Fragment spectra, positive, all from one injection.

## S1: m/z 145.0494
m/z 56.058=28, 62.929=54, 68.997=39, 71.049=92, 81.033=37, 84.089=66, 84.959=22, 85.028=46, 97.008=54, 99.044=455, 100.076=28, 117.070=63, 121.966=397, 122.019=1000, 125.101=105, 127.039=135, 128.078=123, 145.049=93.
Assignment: The ion is C6H9O4+. Much of the strong signal is not assigned to this ion. Retention 9.4 min.

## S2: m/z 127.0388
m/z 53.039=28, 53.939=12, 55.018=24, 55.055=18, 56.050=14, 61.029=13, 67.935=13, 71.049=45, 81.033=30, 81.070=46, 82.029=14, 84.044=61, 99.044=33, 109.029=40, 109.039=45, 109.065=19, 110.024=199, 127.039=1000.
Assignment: The ion is C6H7O3+. Retention 9.2 min.

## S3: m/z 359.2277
m/z 86.096=289 "C5H12N+", 87.055=15, 88.039=17, 116.070=27, 132.102=45 "C6H14NO2+", 137.023=23, 141.102=36, 155.118=83 "C8H15N2O+", 163.111=24, 183.113=121 "C9H15N2O2+ (C7H16N2O3 lost)", 200.139=1000 "C9H18N3O2+ (C7H13NO3 lost)", 214.107=70 "C10H16NO4+ (C6H15N3O lost)", 228.134=200 "C10H18N3O3+ (C6H13NO2 lost)", 245.185=27, 255.171=21, 299.054=44, 325.175=63, 341.065=29.
Assignment: [M+H]+ of C16H30N4O5; a weak lead is Asn-Leu-Ile, CCC(C)C(NC(=O)C(CC(C)C)NC(=O)C(N)CC(N)=O)C(=O)O or something close to it. Confidence 0.52. Retention 9.4 min.

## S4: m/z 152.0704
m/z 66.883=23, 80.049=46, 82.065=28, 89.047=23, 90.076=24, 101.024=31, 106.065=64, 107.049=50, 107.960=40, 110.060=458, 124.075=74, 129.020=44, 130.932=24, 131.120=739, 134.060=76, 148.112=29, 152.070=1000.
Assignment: Likely formula C8H9NO2 ([M+H]+, ion C8H10NO2+). Retention 9.2 min.

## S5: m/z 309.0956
m/z 70.065=28, 72.081=40, 84.081=63, 96.044=87, 118.086=30, 129.055=173 "C6H9O3+ (C9H8O4 lost)", 130.086=44, 139.039=457 "C7H7O3+ (C8H10O4 lost)", 163.038=46 "C9H7O3+ (C6H10O4 lost)", 168.139=33, 181.049=1000 "C9H9O4+ (C6H8O3 lost)", 233.082=26, 249.077=33, 263.067=30, 281.082=60, 291.089=41, 291.123=67, 309.096=50 "C15H17O7+ precursor".
Assignment: Ion formula probably C15H17O7+. Confidence 0.81. Retention 9.4 min.

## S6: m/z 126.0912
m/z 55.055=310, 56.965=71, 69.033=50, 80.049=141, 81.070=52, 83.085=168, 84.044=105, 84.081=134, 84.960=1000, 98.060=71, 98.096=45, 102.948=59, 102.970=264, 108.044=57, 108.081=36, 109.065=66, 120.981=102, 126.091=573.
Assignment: The ion is C7H12NO+. Retention 9.2 min.

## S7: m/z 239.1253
m/z 69.070=12 "C5H9+ (C6H11NaO4 lost)", 89.059=31 "C4H9O2+ (C7H11NaO2 lost)", 123.041=14 "C5H8NaO2+ (C6H12O2 lost)", 129.928=10, 163.074=14, 175.074=19, 175.111=15, 177.088=20 "C9H14NaO2+ (C2H6O2 lost)", 179.070=15, 193.050=72, 193.085=19, 193.133=20, 221.043=11, 221.114=225 "C11H18NaO3+ (H2O lost)", 239.124=1000 "C11H20NaO4+ precursor".
Assignment: Ion formula probably C11H20NaO4+. A better scan would help confirm this. Confidence 0.86. Retention 9.4 min.

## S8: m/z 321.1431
m/z 84.081=153 "C5H10N+", 86.096=43 "C5H12N+", 94.065=44 "C6H8N+", 108.081=55 "C7H10N+", 122.060=1000 "C7H8NO+ (C9H13NO4 lost)", 130.086=72 "C6H12NO2+ (C10H9NO3 lost)", 137.045=106, 146.060=34, 148.096=42 "C6H14NO3+ (C10H7NO2 lost)", 176.107=79 "C11H14NO+ (C5H7NO4 lost)", 178.086=34, 182.081=45 "C9H12NO3+ (C7H9NO2 lost)", 237.160=55 "C13H21N2O2+ (C3O3 lost)", 257.116=134, 303.084=55, 303.124=134, 304.117=76 "C16H18NO5+ (NH3 lost)", 321.145=145 "C16H21N2O5+ precursor".
Assignment: Ion formula probably C16H21N2O5+. Confidence 0.58. Retention 9.4 min.

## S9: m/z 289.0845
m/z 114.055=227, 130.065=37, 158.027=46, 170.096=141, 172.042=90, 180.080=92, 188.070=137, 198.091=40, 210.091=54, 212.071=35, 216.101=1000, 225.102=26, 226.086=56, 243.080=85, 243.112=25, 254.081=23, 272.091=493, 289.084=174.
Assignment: Likely calcium adduct ion: CaC13H17N2O3+. Confidence 0.58. Retention 9.3 min.

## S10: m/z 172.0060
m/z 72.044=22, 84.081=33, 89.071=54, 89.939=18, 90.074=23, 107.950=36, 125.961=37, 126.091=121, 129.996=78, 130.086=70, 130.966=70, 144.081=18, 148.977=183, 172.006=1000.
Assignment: Losses from the precursor: C2H2O to 129.996. No confident formula. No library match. Retention 9.2 min.

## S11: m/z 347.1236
m/z 138.055=31 "C7H8NO2+", 166.050=71 "C8H8NO3+ (C9H11NO3 lost)", 182.081=82 "C9H12NO3+ (C8H7NO3 lost)", 187.144=44, 188.147=62, 226.086=48 "C14H12NO2+ (C3H7NO4 lost)", 241.097=50 "C14H13N2O2+ (C3H6O4 lost)", 256.097=31 "C15H14NO3+ (C2H5NO3 lost)", 268.096=75 "C16H14NO3+ (CH5NO3 lost)", 269.092=70 "C15H13N2O3+ (C2H6O3 lost)", 283.108=37 "C16H15N2O3+ (CH2O2 + H2O lost)", 286.107=73 "C16H16NO4+ (CH3NO2 lost)", 287.102=170 "C15H15N2O4+ (C2H4O2 lost)", 301.117=129 "C16H17N2O4+ (CH2O2 lost)", 311.102=56 "C17H15N2O4+ (2 H2O lost)", 319.127=54 "C16H19N2O5+ (CO lost)", 329.111=56, 347.123=1000 "C17H19N2O6+ precursor".
Assignment: Likely formula C17H18N2O6 ([M+H]+, ion C17H19N2O6+). Confidence 0.79. Retention 9.4 min.

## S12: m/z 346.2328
m/z 74.060=25, 86.096=113 "C5H12N+", 101.071=42 "C4H9N2O+", 132.102=21, 142.122=19, 143.118=21, 146.117=25, 160.096=24, 187.108=17, 187.144=1000 "C9H19N2O2+ (C7H13NO3 lost)", 215.139=215 "C10H19N2O3+ (C6H13NO2 lost)", 245.186=24, 290.183=15, 318.178=13.
Assignment: [M+H]+ of C16H31N3O5; a weak lead is Thr-Ile-Leu, CCC(C)C(NC(=O)C(N)C(C)O)C(=O)NC(CC(C)C)C(=O)O or something close to it. Confidence 0.51. Retention 9.4 min.
Chance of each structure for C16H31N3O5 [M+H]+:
  0.09 Thr-Ile-Leu, CCC(C)C(NC(=O)C(N)C(C)O)C(=O)NC(CC(C)C)C(=O)O
  0.05 Thr-Ile-Ile, CCC(C)C(NC(=O)C(NC(=O)C(N)C(C)O)C(C)CC)C(=O)O
  0.05 Thr-Leu-Leu, CC(C)CC(NC(=O)C(CC(C)C)NC(=O)C(N)C(C)O)C(=O)O
  0.04 Thr-Leu-Ile, CCC(C)C(NC(=O)C(CC(C)C)NC(=O)C(N)C(C)O)C(=O)O
  0.77 not listed

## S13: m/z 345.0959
m/z 84.081=55, 123.044=747 "C7H7O2+", 137.059=66 "C8H9O2+", 140.071=104, 163.038=38, 163.111=113, 165.055=62 "C9H9O3+ (C9H8O4 lost)", 186.076=40, 204.065=188, 206.080=44, 223.060=108 "C11H11O5+ (C7H6O2 lost)", 235.059=55 "C12H11O5+ (C6H6O2 lost)", 281.080=93 "C17H13O4+ (CH2O2 + H2O lost)", 299.096=42, 309.075=252 "C18H13O5+ (2 H2O lost)", 327.085=1000 "C18H15O6+ (H2O lost)", 327.124=60, 345.099=247 "C18H17O7+ precursor".
Assignment: Likely formula C18H16O7 ([M+H]+, ion C18H17O7+). Confidence 0.89. Retention 9.3 min.

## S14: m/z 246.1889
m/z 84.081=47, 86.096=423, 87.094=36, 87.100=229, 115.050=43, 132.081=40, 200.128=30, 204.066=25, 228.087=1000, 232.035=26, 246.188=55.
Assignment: Ion formula probably C12H25N2O3+. What was isolated is the M+1 isotope of that ion. Retention 9.3 min.

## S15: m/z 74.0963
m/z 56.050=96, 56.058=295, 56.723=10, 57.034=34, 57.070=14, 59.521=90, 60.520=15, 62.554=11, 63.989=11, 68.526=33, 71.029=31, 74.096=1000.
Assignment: Ion formula probably C4H12N+. Retention 9.3 min.

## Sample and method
Organism: Homo sapiens
Method: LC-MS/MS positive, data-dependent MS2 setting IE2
Treatment: omnivore diet
Extract: wet
Material: stool
Project: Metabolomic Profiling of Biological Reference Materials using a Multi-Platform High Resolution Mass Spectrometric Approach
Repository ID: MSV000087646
